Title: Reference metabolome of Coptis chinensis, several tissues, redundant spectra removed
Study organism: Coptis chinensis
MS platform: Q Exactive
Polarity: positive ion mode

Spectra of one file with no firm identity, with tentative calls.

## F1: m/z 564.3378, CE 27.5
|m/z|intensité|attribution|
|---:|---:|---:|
|55.0550|17|C4H7+|
|60.0834|11||
|67.0551|70|C5H7+|
|79.0550|90|C6H7+|
|81.0707|96|C6H9+|
|91.0548|52|C7H7+|
|93.0705|100|C7H9+|
|95.0859|65|C7H11+|
|105.0703|52|C8H9+|
|107.0859|27|C8H11+|
|109.1016|69|C8H13+|
|119.0862|54|C9H11+|
|121.1017|32|C9H13+|
|131.0861|25|C10H11+|
|133.1018|73|C10H13+|
|135.1167|29|C10H15+|
|147.1170|59|C11H15+|
|149.1325|18|C11H17+|
|159.1171|28|C12H15+|
|161.1328|31|C12H17+|
|173.1331|20|C13H17+|
|202.8276|16||
|229.1436|87|C12H21O4+|
|259.2054|55|C18H27O+|
|269.1759|18|C15H25O4+|
|275.1996|19|C18H27O2+|
|320.0909|52||
|336.1244|23||
|351.2534|96|C21H35O4+|
|365.9897|16||
|389.8468|13||
Interpretation: Likely formula C27H46O11 ([M+NH4]+, ion C27H50NO11+).

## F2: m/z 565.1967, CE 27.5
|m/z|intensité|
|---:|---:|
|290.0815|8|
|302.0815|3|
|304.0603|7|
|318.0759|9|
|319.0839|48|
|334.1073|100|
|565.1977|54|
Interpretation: Tentative formulas, best first: C33H29N2O7+ 0.29.

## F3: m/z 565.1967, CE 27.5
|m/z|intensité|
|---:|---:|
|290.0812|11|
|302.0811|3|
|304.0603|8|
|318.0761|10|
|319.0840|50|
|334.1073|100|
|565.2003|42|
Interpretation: Tentative formulas, best first: C33H29N2O7+ 0.29.

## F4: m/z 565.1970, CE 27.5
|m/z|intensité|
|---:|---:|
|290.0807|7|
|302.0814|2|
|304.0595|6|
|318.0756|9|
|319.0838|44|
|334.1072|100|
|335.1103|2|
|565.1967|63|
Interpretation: Tentative formulas, best first: C33H29N2O7+ 0.27.

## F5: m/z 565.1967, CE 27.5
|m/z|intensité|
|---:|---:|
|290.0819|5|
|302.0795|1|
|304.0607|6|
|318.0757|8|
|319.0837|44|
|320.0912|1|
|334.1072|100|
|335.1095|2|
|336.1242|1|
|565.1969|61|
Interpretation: Tentative formulas, best first: C33H29N2O7+ 0.27.

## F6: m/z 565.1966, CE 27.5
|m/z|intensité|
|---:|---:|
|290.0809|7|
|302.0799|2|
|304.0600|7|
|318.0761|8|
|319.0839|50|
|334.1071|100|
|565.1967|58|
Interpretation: Tentative formulas, best first: C33H29N2O7+ 0.27.

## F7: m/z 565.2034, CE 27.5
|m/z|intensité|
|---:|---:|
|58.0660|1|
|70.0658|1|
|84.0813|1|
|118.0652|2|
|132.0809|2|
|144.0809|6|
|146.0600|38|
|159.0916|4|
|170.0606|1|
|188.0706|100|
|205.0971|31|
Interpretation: Tentative formulas, best first: C26H33N2O12+ 0.32. Small ions: 144.0809 C10H10N+.

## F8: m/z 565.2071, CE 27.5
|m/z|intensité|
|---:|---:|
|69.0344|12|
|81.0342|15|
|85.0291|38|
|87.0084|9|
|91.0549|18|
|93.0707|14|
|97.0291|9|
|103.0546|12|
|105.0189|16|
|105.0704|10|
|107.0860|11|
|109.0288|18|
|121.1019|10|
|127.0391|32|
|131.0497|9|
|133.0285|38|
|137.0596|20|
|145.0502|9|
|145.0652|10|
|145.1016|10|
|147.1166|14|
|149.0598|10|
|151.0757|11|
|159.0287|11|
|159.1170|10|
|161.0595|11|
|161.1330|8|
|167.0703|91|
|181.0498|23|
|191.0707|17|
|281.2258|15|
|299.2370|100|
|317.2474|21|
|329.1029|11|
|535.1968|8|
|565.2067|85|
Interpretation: Tentative formulas, best first: C31H33O10+ 0.76. The first would be C31H32O10 as [M+H]+. Under C31H33O10+: assigned ions: 535.1968 C30H31O9+, 329.1029 C18H17O6+, 191.0707 C11H11O3+, 181.0498 C9H9O4+, 167.0703 C9H11O3+, 161.1330 C12H17+, 161.0595 C10H9O2+, 159.1170 C12H15+, 159.0287 C6H7O5+, 151.0757 C9H11O2+, 149.0598 C9H9O2+, 147.1166 C11H15+, 145.1016 C11H13+, 145.0652 C10H9O+, 145.0502 C6H9O4+, 137.0596 C8H9O2+, 133.0285 C8H5O2+, 131.0497 C9H7O+, 127.0391 C6H7O3+, 121.1019 C9H13+, 109.0288 C6H5O2+, 107.0860 C8H11+, 105.0704 C8H9+, 105.0189 C3H5O4+, 103.0546 C8H7+, 97.0291 C5H5O2+, 93.0707 C7H9+, 91.0549 C7H7+, 87.0084 C3H3O3+, 85.0291 C4H5O2+, 81.0342 C5H5O+, 69.0344 C4H5O+.

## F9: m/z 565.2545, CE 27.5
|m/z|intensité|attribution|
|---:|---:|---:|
|292.0962|9|C18H14NO3+|
|304.0970|2||
|306.0767|3||
|320.0915|11|C19H14NO4+|
|321.0994|35|C19H15NO4+•|
|336.1230|100|C20H18NO4+|
|565.2546|58|C31H37N2O8+ (precursor)|
Interpretation: Ion formula probably C31H37N2O8+.

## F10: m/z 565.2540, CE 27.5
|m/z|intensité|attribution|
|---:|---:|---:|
|292.0969|9|C18H14NO3+|
|304.0968|2||
|306.0768|2||
|320.0917|10|C19H14NO4+|
|321.0993|34|C19H15NO4+•|
|336.1230|100|C20H18NO4+|
|337.1263|3||
|352.1551|2||
|353.1573|4||
|565.2533|54|C31H37N2O8+ (precursor)|
Interpretation: Ion formula probably C31H37N2O8+.

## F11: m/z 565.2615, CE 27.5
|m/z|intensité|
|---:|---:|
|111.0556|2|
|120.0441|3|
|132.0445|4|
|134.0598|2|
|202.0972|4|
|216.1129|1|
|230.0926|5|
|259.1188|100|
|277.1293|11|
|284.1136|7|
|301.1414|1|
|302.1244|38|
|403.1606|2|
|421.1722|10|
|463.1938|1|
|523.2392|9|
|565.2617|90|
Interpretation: No confident match or formula.

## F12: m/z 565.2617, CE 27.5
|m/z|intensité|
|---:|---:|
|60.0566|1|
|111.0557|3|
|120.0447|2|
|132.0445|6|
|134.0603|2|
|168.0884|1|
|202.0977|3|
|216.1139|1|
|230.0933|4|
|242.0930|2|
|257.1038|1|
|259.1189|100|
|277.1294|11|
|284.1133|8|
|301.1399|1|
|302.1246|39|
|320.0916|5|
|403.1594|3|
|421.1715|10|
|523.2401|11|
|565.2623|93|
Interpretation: No annotation.

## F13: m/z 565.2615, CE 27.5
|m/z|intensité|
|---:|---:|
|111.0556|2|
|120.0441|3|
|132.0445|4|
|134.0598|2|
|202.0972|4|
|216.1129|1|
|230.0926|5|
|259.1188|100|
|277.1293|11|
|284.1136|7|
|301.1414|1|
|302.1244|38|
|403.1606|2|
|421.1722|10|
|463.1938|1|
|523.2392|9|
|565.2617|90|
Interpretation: No confident match or formula.

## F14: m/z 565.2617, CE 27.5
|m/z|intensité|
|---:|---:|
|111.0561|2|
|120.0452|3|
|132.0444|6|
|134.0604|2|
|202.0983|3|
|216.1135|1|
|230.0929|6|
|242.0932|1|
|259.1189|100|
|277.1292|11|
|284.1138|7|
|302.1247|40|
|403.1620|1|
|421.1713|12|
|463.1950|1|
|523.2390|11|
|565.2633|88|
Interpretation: No annotation.

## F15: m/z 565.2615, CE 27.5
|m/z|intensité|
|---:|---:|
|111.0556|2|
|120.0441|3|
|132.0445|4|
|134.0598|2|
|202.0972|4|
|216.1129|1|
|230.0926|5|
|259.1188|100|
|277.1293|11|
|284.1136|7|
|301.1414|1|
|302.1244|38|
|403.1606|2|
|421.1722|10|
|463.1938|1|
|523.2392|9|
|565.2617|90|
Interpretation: No confident match or formula.

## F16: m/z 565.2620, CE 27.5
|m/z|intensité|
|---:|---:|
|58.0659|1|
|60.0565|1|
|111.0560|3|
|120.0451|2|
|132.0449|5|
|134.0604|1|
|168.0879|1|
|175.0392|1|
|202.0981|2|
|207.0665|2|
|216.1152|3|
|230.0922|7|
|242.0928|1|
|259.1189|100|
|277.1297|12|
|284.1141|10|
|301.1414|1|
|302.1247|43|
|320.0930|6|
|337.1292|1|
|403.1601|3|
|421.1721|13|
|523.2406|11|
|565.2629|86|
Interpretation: Not annotated.
